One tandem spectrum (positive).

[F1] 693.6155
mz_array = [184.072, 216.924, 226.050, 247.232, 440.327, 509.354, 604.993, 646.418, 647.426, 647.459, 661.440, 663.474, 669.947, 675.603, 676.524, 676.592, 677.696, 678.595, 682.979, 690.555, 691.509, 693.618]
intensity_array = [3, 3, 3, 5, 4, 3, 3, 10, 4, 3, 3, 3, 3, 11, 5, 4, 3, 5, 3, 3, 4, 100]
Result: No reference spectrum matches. No confident formula. Mass differences fit NH3 to 676.592, H2O to 675.603. Observed at 6.0 min.

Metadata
Sample origin: Homo sapiens
Mass spectrometer: maXis
Preparation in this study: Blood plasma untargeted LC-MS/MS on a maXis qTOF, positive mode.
Time: 005 min after dosing
Method: LC-MS/MS positive mode maXis
Material: blood plasma
Clinical group: before antibiotics
Treatment: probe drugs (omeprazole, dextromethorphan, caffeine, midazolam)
Title: INN - Drug Metabolism Blood
Tags: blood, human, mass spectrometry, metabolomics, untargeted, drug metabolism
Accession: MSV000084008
